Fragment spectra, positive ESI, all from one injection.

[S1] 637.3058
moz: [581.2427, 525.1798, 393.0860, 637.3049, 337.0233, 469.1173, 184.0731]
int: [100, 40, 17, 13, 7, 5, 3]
Best ion formula, uncertain: C33H51O8P2+. This ion alone may not settle the call. Confidence 0.70. tR 1386 s.
Fragment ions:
  637.3049: C33H51O8P2+ precursor
  581.2427: C29H43O8P2+
  525.1798: C25H35O8P2+
  469.1173: C21H27O8P2+
  393.0860: C15H23O8P2+
  337.0233: C11H15O8P2+

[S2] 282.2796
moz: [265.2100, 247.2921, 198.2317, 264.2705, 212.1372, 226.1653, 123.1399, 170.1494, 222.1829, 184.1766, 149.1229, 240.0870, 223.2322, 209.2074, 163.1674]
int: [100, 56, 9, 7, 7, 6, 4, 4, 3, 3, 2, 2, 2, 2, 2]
Best ion formula, uncertain: C18H36NO+. Some main peaks are unassigned, so the spectrum may be mixed. tR 1321 s.

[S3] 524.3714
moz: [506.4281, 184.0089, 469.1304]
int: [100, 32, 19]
Ion formula C26H55NO7P+; adduct and structure open. This scan alone may not settle the call. Some main peaks are unassigned, so the spectrum may be mixed. tR 1328 s.

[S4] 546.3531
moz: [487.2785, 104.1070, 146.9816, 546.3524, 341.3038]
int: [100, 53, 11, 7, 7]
A weak lead: LPC 18:0, C26H54NO7P, [M+Na]+. Confidence 0.55. tR 1346 s.
Fragment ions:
  546.3524: C26H54NNaO7P+ precursor
  487.2785: C23H45NaO7P+
  341.3038: C21H41O3+
  146.9816: C2H5NaO4P+
  104.1070: C5H14NO+

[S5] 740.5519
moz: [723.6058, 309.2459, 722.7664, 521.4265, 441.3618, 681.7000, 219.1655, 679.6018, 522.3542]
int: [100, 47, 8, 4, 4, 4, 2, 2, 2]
Ion formula C38H78NO12+; adduct and structure open. This scan alone may not settle the call. Some main peaks are unassigned, so the spectrum may be mixed. tR 1362 s.

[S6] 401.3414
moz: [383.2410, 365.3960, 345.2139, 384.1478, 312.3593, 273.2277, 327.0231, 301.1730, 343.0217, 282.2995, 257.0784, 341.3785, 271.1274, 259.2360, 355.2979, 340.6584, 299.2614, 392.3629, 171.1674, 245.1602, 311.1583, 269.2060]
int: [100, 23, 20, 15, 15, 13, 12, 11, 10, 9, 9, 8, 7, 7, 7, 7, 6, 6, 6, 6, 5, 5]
Best ion formula, uncertain: C27H45O2+. Some main peaks are unassigned, so the spectrum may be mixed. tR 1381 s.

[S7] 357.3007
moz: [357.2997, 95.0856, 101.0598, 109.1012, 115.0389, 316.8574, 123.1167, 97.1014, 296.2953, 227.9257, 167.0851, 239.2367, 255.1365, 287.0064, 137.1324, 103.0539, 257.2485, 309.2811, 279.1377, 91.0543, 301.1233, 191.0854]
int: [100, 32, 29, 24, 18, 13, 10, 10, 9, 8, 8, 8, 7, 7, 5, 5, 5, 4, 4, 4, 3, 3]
Likely formula C21H40O4 ([M+H]+, ion C21H41O4+). This scan alone may not settle the call. Confidence 0.86. tR 1337 s.
Fragment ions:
  357.2997: C21H41O4+ precursor
  257.2485: C16H33O2+
  239.2367: C16H31O+
  137.1324: C10H17+
  123.1167: C9H15+
  115.0389: C5H7O3+
  109.1012: C8H13+
  103.0539: C8H7+
  101.0598: C5H9O2+
  97.1014: C7H13+
  95.0856: C7H11+
  91.0543: C7H7+
Ranked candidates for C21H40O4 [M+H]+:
  5-hexadecoxy-5-oxopentanoic acid, CCCCCCCCCCCCCCCCOC(=O)CCCC(=O)O, p=0.07
  something else, p=0.93

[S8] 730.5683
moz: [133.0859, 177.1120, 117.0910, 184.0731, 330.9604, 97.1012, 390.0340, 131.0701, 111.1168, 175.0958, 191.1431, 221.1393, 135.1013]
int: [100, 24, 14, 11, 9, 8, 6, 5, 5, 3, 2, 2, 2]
Tentatively CCCCCCCCCCCCCCCOCCOCCOCCOCCOCCOCCOCCOCCOCCOCCOCCO or a related isomer (C37H76O12, [M+NH4]+). Likely class: Organooxygen compounds. Confidence 0.55. tR 1349 s.
Fragment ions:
  184.0731: C9H12O4+•
  177.1120: C8H17O4+
  133.0859: C6H13O3+
  131.0701: C6H11O3+
  117.0910: C6H13O2+
  111.1168: C8H15+
  97.1012: C7H13+
Ranked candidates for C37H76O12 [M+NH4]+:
  CCCCCCCCCCCCCCCOCCOCCOCCOCCOCCOCCOCCOCCOCCOCCOCCO, p=0.55
  something else, p=0.45

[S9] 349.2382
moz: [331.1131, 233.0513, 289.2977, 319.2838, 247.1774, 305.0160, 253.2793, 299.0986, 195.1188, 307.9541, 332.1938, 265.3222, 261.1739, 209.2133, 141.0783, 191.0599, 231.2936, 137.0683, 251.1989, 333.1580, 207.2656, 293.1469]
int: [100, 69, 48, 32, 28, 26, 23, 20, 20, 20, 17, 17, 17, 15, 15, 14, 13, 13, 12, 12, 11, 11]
Best ion formula, uncertain: C21H33O4+. This scan alone may not settle the call. tR 1354 s.

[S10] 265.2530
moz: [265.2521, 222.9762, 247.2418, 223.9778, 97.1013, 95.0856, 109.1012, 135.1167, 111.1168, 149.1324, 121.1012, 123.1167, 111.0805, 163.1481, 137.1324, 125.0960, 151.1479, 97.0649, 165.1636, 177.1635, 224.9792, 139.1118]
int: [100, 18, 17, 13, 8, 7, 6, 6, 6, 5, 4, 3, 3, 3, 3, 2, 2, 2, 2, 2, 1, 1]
Ion formula C18H33O+; adduct and structure open. Confidence 1.00. tR 1383 s.
Fragment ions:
  265.2521: C18H33O+ precursor
  247.2418: C18H31+
  177.1635: C13H21+
  165.1636: C12H21+
  163.1481: C12H19+
  151.1479: C11H19+
  149.1324: C11H17+
  139.1118: C9H15O+
  137.1324: C10H17+
  135.1167: C10H15+
  125.0960: C8H13O+
  123.1167: C9H15+
  121.1012: C9H13+
  111.1168: C8H15+
  111.0805: C7H11O+
  109.1012: C8H13+
  97.1013: C7H13+
  97.0649: C6H9O+
  95.0856: C7H11+

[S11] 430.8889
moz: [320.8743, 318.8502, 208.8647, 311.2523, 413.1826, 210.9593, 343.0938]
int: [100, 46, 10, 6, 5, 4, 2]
Likely inorganic or metal-containing ion. Confidence 0.80. tR 1359 s.

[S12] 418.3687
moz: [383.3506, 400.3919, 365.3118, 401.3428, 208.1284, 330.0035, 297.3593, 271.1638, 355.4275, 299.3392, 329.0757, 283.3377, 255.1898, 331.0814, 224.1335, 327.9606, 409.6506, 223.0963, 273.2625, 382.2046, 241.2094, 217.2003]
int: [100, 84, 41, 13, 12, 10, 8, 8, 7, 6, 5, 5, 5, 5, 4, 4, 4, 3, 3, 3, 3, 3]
Best ion formula, uncertain: C27H48NO2+. Some main peaks are unassigned, so the spectrum may be mixed. tR 1376 s.

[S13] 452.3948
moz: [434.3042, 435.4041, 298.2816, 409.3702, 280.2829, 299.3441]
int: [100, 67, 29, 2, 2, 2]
Best ion formula, uncertain: C24H54NO6+. This scan alone may not settle the call. Some main peaks are unassigned, so the spectrum may be mixed. tR 1346 s.

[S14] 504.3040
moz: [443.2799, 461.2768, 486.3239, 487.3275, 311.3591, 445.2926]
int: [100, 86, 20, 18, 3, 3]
Best ion formula, uncertain: C23H48NNaO7P+. This scan alone may not settle the call. Some main peaks are unassigned, so the spectrum may be mixed. tR 1358 s.

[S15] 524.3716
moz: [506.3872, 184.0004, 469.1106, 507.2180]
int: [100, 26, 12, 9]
Best ion formula, uncertain: C26H55NO7P+. This scan alone may not settle the call. Some main peaks are unassigned, so the spectrum may be mixed. tR 1390 s.

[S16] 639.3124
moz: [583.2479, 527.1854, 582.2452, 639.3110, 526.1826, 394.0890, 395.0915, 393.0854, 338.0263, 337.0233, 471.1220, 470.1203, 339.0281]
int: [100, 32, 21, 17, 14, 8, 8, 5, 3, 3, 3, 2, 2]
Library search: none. Formula: undetermined. Precursor loses C4H8 to 583.2479. tR 1326 s.

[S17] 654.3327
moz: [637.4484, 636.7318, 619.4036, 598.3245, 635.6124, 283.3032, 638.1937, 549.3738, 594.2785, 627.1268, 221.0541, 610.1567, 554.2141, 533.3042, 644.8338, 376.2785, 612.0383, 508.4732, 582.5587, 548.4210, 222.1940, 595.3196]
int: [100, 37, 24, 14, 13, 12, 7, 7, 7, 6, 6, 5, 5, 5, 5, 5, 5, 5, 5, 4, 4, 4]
Best ion formula, uncertain: C33H54NO8P2+. This scan alone may not settle the call. Some main peaks are unassigned, so the spectrum may be mixed. tR 1387 s.

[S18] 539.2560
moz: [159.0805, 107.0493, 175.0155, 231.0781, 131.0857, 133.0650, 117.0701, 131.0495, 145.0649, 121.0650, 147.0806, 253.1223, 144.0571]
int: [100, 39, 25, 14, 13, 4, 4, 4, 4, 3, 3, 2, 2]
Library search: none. Formula candidates: C31H40O6P+, score 0.43. By mass alone: 131.0857 C10H11+, 107.0493 C7H7O+. tR 1367 s.

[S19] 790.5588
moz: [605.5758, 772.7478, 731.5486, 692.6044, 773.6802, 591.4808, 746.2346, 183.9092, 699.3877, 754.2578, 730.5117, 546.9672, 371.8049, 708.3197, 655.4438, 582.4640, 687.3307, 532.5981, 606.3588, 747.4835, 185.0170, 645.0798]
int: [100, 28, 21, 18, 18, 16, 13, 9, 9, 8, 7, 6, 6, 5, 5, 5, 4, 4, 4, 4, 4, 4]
Best ion formula, uncertain: C42H81NO10P+. Confidence 0.76. tR 1366 s.
Fragment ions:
  582.4640: C34H65NO4P+

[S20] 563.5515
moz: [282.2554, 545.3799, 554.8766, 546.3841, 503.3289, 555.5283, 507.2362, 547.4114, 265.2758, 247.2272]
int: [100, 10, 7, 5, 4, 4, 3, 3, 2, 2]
Best ion formula, uncertain: C36H71N2O2+. This ion alone may not settle the call. Confidence 0.54. tR 1392 s.

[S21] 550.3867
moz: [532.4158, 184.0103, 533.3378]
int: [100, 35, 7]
Ion formula C28H57NO7P+; adduct and structure open. This scan alone may not settle the call. Some main peaks are unassigned, so the spectrum may be mixed. tR 1367 s.

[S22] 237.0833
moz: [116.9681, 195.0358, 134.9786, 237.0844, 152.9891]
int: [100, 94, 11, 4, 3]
Likely calcium adduct ion: CaC8H21O3S+. Confidence 0.93. tR 1334 s.

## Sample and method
Sample origin: Homo sapiens
Acquired on: LTQ Orbitrap Velos
Preparation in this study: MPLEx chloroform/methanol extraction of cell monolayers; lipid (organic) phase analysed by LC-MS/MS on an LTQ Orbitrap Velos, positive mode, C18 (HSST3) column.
Time: 12 h
Strain: Calu-3
Treatment: mock infection
Method: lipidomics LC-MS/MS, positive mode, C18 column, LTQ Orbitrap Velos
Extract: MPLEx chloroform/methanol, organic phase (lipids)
Material: cultured lung cells, lipid extract
Title: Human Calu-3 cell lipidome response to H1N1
Tags: omics, lipidomics, H7N9
